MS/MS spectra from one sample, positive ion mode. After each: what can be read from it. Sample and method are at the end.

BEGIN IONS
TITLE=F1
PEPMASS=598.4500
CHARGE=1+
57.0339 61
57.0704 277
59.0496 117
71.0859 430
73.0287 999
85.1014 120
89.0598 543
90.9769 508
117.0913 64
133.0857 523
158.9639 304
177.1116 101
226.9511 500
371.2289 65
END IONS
Ion C30H64NO10+, likely [M+NH4]+ of C30H60O10; structure open. A better scan would help confirm this. Estimated probability 0.78. Observed at 6.5 min.
Structure candidates for C30H60O10 [M+NH4]+, most likely first: CCCCCCCCCCCCCC(=O)OCCOCCOCCOCCOCCOCCOCCOCCO (34%) | none of these (66%)
Fragment ions: m/z 371.2289 C16H35O9+ | m/z 177.1116 C8H17O4+ | m/z 133.0857 C6H13O3+ | m/z 117.0913 C6H13O2+ | m/z 89.0598 C4H9O2+ | m/z 85.1014 C6H13+ | m/z 73.0287 C3H5O2+ | m/z 71.0859 C5H11+ | m/z 59.0496 C3H7O+ | m/z 57.0704 C4H9+ | m/z 57.0339 C3H5O+

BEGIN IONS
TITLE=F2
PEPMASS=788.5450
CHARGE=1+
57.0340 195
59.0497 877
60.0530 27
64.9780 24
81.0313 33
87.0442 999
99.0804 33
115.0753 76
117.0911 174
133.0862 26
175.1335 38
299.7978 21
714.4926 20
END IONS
By mass alone: 117.0911 C6H13O2+, 87.0442 C4H7O2+, 59.0497 C3H7O+, 57.0340 C3H5O+. No confident formula. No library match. Observed at 6.5 min.

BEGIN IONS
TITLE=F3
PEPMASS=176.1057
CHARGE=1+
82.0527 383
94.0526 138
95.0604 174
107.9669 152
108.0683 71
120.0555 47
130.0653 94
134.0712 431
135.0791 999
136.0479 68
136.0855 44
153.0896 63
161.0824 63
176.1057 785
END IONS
By mass alone: 161.0824 C8H9N4+, 134.0712 C7H8N3+, 130.0653 C9H8N+. No confident formula. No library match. Observed at 6.5 min.

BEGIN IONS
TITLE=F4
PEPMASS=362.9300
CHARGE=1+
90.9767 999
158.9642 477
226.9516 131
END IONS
Likely salt cluster ion: C2H9O10SNa6+. Estimated probability 0.97. Observed at 6.6 min.

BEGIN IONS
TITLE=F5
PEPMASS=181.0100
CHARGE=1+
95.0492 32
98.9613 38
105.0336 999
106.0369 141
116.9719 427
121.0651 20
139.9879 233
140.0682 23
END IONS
Reads as inorganic or metal-containing ion. A better scan would help confirm this. Estimated probability 0.78. Observed at 6.5 min.

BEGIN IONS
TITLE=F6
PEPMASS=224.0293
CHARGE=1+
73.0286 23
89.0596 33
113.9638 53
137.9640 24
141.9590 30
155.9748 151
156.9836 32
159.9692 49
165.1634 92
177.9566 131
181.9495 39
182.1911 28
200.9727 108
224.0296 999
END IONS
Reads as inorganic or metal-containing ion. Estimated probability 0.80. Observed at 6.4 min.

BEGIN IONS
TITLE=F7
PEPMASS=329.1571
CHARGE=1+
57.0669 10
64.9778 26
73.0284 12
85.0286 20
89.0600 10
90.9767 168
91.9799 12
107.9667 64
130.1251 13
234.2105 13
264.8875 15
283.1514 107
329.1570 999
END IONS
Best ion formula, uncertain: C14H26NaO7+. This ion alone may not settle the call. Observed at 6.6 min.

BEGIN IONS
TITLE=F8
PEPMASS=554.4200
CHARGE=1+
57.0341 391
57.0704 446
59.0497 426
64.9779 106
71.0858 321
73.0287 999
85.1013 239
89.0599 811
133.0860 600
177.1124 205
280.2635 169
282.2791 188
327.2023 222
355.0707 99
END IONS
By mass alone: 133.0860 C6H13O3+, 89.0599 C4H9O2+, 85.1013 C6H13+, 73.0287 C3H5O2+, 71.0858 C5H11+, 59.0497 C3H7O+, 57.0704 C4H9+, 57.0341 C3H5O+. Often a marker: 133.0860 (polyethylene glycol unit), 89.0599 (polyethylene glycol unit); isomers are possible. No confident formula. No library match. Observed at 6.4 min.

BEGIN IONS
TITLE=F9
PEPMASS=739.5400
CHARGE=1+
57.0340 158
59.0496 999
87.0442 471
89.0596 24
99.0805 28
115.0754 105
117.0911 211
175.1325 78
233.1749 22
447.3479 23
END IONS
By mass alone: 117.0911 C6H13O2+, 115.0754 C6H11O2+, 87.0442 C4H7O2+, 59.0496 C3H7O+, 57.0340 C3H5O+. Tentative formulas, best first: C48H71N2O4+ 0.15; C41H76N2O7P+ 0.13. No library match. Observed at 6.6 min.

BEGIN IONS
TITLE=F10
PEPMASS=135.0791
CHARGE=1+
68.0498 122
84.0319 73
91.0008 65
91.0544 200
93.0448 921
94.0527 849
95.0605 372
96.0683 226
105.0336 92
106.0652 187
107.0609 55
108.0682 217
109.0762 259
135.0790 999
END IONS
Precursor loses HCN to 108.0682. By mass alone: 107.0609 C6H7N2+, 106.0652 C7H8N+, 95.0605 C5H7N2+, 93.0448 C5H5N2+, 91.0544 C7H7+, 68.0498 C4H6N+. Often a marker: 91.0544 (benzyl or tropylium); isomers are possible. No confident formula. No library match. Observed at 6.6 min.

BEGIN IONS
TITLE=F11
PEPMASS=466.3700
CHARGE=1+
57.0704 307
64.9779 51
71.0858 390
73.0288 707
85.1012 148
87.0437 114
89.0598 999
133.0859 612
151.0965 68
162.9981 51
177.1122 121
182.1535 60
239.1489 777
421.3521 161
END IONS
By mass alone: 89.0598 C4H9O2+, 87.0437 C4H7O2+, 85.1012 C6H13+, 73.0288 C3H5O2+, 71.0858 C5H11+, 57.0704 C4H9+. Often a marker: 89.0598 (polyethylene glycol unit); isomers are possible. No confident formula. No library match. Observed at 6.4 min.

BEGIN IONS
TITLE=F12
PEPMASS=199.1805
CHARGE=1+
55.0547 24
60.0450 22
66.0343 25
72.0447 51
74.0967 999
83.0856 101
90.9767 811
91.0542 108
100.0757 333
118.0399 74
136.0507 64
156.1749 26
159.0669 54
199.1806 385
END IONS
Ion C11H23N2O+, likely [M+H]+ of C11H22N2O; structure open. Estimated probability 0.73. Observed at 6.4 min.
Structure candidates for C11H22N2O [M+H]+, most likely first: 3-cyclohexyl-1,1-diethylurea, CCN(CC)C(=O)NC1CCCCC1 (37%) | none of these (63%)
Fragment ions: m/z 199.1806 C11H23N2O+ precursor | m/z 100.0757 C5H10NO+ (C6H13N lost) | m/z 91.0542 C7H7+ | m/z 83.0856 C6H11+ | m/z 74.0967 C4H12N+ | m/z 72.0447 C3H6NO+

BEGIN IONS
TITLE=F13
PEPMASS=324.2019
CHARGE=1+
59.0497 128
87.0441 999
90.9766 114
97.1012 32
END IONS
Ion C14H30NO7+, likely [M+NH4]+ of C14H26O7; structure open. Estimated probability 0.74. Observed at 6.6 min.
Fragment ions: m/z 87.0441 C4H7O2+ | m/z 59.0497 C3H7O+

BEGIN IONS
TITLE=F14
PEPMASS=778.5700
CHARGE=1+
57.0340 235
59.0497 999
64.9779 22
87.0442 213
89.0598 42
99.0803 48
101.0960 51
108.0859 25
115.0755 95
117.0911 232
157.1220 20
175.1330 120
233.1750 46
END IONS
By mass alone: 117.0911 C6H13O2+, 115.0755 C6H11O2+, 87.0442 C4H7O2+, 59.0497 C3H7O+, 57.0340 C3H5O+. No confident formula. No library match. Observed at 6.6 min.

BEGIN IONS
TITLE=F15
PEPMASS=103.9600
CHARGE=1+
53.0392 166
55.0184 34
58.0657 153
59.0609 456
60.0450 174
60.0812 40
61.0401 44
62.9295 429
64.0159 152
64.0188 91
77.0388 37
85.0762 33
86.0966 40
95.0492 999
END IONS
No confident formula. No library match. Observed at 6.4 min.

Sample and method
Species: Homo sapiens
Acquired on: Q Exactive
Preparation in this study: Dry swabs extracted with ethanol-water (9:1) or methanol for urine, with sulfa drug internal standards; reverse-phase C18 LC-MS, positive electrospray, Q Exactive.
Material: urine
Extract: methanol
Method: C18 positive ESI, Q Exactive
Clinical group: healthy
Study: Amerindians UrbanizationGradient
